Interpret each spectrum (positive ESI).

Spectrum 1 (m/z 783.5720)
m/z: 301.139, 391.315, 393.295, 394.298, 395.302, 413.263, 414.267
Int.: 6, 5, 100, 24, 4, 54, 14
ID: Ion formula probably C44H81NO8P+. What was isolated is the M+1 isotope of that ion. Estimated probability 0.67. RT 492 s.

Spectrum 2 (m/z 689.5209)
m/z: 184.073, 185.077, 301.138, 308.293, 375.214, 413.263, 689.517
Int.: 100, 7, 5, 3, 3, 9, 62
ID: Ion formula probably C37H74N2O7P+. Estimated probability 0.76. RT 499 s.
Peak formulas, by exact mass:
184.073 C5H15NO4P+
689.517 precursor

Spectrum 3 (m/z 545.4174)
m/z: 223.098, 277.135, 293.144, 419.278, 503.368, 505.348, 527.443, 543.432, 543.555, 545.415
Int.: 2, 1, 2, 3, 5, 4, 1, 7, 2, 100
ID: Ion formula probably C32H58NaO5+. This scan alone may not settle the call. RT 512 s.

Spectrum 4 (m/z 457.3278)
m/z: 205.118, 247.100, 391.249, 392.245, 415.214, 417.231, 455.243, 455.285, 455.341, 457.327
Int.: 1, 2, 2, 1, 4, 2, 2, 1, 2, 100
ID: Ion formula probably C27H46NaO4+. This ion alone may not settle the call. RT 421 s.

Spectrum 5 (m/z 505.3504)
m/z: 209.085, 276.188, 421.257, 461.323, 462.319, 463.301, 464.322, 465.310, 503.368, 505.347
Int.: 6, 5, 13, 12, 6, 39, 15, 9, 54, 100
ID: Neutral losses: C3H6 to 463.301. RT 474 s.

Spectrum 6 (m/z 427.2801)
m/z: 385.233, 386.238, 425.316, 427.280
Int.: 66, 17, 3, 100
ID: Neutral losses: C3H6 to 385.233. Ranked ion formulas (unconfirmed): C22H39N2O6+ (score 0.16, explains 83%). RT 467 s.

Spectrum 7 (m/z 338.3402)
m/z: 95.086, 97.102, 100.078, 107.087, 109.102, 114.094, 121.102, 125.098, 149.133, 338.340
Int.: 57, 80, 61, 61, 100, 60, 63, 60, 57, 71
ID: Ion C22H44NO+, likely [M+H]+ of C22H43NO; structure open. Likely class: Fatty Acyls. Estimated probability 0.96. RT 496 s.
Peak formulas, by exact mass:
95.086 C7H11+
97.102 C7H13+
109.102 C8H13+
121.102 C9H13+
149.133 C11H17+
338.340 precursor

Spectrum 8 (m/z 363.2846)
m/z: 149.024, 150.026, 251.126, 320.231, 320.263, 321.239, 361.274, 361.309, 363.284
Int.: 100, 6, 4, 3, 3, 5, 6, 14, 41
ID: Composition C21H40NaO3+; not identified further. This scan alone may not settle the call. RT 474 s.

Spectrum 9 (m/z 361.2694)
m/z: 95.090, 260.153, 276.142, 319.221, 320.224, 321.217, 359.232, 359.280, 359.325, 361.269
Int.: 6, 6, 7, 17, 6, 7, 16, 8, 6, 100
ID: Neutral losses: C3H6 to 319.221. RT 461 s.

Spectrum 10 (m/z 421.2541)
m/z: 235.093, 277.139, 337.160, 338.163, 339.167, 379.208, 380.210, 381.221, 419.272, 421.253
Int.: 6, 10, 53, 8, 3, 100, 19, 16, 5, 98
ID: Neutral losses: C3H6 to 379.208. Ranked ion formulas (unconfirmed): C19H37N2O8+ (score 0.11, explains 76%). RT 433 s.

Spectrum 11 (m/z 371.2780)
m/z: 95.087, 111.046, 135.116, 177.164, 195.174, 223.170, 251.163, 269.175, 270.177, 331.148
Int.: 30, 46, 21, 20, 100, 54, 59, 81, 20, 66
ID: Ion formula probably C21H39O5+. Much of the strong signal is not assigned to this ion. RT 424 s.

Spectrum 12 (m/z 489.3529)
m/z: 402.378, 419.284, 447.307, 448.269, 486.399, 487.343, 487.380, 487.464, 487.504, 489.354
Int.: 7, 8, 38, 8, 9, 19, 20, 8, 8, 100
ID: Ion formula probably C28H50NaO5+. This ion alone may not settle the call. RT 476 s.

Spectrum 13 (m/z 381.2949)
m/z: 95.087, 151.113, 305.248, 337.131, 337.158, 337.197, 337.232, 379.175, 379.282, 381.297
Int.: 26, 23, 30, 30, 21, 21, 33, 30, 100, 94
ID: Ion formula probably C21H42NaO4+. This ion alone may not settle the call. RT 460 s.

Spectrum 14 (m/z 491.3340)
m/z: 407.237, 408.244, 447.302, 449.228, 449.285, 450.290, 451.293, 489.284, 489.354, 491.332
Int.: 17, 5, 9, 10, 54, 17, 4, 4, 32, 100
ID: Ion formula probably C27H48NaO6+. Estimated probability 0.61. RT 461 s.
Peak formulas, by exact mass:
407.237 C21H36NaO6+
449.285 C24H42NaO6+
491.332 precursor
Ranked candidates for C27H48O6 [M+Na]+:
44% CCCCCCCC1(CCC2C(O)CC(O)C2CC=CCCCC(=O)OC(C)C)OCCO1
56% something else

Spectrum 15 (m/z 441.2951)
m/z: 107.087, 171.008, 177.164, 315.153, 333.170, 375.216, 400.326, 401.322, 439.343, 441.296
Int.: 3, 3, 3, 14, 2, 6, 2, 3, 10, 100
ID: Ion formula probably C26H42NaO4+. This scan alone may not settle the call. RT 508 s.

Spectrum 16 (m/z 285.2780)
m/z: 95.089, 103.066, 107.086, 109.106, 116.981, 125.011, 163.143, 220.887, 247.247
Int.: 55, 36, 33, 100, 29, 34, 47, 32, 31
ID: Ion formula probably C18H37O2+. This scan alone may not settle the call. RT 480 s.

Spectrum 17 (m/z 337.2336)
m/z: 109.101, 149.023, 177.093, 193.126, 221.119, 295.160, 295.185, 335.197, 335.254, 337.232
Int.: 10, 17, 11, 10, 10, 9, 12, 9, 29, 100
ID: Neutral losses: C3H6 to 295.185. RT 437 s.

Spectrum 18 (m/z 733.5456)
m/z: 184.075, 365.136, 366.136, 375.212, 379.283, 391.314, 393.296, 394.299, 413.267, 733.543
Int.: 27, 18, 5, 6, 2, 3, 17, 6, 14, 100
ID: Ion formula probably C39H78N2O8P+. RT 497 s.
Peak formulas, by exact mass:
184.075 C12H10NO+
733.543 precursor

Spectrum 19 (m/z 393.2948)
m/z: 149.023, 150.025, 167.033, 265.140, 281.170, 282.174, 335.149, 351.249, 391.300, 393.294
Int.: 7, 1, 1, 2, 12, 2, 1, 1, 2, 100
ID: [M+Na]+ of C22H42O4; best candidate, uncertain: Di(2-ethylhexyl) adipate, CCCCC(CC)COC(=O)CCCCC(=O)OCC(CC)CCCC. Estimated probability 0.62. RT 488 s.
Peak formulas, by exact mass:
265.140 C13H22NaO4+
281.170 C14H26NaO4+
351.249 C19H36NaO4+
393.294 precursor
Ranked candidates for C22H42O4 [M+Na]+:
62% Di(2-ethylhexyl) adipate, CCCCC(CC)COC(=O)CCCCC(=O)OCC(CC)CCCC
38% something else

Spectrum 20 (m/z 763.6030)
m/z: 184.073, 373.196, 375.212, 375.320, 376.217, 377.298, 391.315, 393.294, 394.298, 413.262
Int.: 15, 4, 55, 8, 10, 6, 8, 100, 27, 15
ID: Composition C44H84NaO8+; not identified further. This scan alone may not settle the call. Estimated probability 0.96. RT 493 s.
Peak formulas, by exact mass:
375.320 C23H44NaO2+
391.315 C23H44NaO3+
393.294 C22H42NaO4+

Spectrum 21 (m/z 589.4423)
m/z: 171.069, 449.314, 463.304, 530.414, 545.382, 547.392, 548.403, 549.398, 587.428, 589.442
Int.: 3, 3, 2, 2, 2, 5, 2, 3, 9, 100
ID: Neutral losses: C3H6 to 547.392. RT 512 s.

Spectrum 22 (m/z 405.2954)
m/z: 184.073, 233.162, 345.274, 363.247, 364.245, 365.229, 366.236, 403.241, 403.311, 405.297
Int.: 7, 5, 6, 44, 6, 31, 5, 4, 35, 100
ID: Neutral losses: C3H6 to 363.247, C2H4O2 to 345.274. RT 446 s.

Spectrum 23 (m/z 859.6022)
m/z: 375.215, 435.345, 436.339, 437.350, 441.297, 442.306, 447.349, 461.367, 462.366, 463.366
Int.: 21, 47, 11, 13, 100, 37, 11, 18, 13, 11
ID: Composition C52H84NaO8+; not identified further. This scan alone may not settle the call. Estimated probability 0.97. RT 522 s.
Peak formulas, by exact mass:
447.349 C28H47O4+
463.366 C25H51O7+

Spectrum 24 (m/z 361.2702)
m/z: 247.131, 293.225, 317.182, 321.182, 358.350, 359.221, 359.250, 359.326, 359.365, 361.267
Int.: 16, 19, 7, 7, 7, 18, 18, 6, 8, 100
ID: Composition C21H38NaO3+; not identified further. This ion alone may not settle the call. RT 434 s.

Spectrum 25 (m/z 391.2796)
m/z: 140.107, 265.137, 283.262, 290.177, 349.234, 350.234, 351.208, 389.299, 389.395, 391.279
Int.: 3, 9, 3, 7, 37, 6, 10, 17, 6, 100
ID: Neutral losses: C3H6 to 349.234. RT 457 s.

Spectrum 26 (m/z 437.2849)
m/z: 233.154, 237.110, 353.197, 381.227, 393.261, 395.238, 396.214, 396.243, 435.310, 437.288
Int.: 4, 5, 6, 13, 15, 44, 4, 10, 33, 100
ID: Neutral losses: C3H6 to 395.238. RT 447 s.

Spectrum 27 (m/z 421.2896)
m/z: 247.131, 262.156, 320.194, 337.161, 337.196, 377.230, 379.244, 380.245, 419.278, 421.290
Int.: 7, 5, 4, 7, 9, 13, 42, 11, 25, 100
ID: Neutral losses: C3H6 to 379.244. Ranked ion formulas (unconfirmed): C20H41N2O7+ (score 0.10, explains 57%). RT 440 s.

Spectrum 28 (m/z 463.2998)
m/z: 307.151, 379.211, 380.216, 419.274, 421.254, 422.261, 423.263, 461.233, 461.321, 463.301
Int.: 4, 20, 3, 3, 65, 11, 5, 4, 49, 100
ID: Likely siloxane background ion. This scan alone may not settle the call. Estimated probability 0.92. RT 433 s.

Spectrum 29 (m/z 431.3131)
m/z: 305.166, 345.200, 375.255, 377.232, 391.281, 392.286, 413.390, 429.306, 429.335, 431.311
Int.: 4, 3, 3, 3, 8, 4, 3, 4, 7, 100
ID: Not annotated. RT 463 s.

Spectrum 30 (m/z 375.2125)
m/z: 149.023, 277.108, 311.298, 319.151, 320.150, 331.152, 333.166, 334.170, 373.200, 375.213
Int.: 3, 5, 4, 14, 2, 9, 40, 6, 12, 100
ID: Neutral losses: C3H6 to 333.166, C4H8 to 319.151. RT 484 s.

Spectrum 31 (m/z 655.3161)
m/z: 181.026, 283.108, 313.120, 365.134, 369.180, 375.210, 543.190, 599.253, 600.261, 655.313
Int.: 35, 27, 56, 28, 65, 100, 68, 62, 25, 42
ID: Neutral losses: C4H8 to 599.253. Ranked ion formulas (unconfirmed): C40H44N2NaO5+ (score 0.13, explains 100%). RT 424 s.

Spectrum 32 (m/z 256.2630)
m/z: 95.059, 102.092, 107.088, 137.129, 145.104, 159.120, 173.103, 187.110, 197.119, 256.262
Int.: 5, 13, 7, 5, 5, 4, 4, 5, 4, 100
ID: Ion formula probably C16H34NO+. RT 424 s.

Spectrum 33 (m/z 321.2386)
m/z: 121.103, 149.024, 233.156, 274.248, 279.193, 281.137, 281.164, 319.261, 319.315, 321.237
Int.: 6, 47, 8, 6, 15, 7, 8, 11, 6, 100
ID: Neutral losses: C3H6 to 279.193. RT 427 s.

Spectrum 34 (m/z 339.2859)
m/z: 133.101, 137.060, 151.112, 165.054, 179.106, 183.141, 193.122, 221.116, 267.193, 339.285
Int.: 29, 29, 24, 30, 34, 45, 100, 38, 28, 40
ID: By mass alone: 133.101 C10H13+. RT 460 s.

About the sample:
Source given for the study: animalia
Instrument: maXis
Preparation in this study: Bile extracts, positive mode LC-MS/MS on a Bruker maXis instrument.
Material: bile
Method: positive mode LC-MS/MS, maXis
Dataset: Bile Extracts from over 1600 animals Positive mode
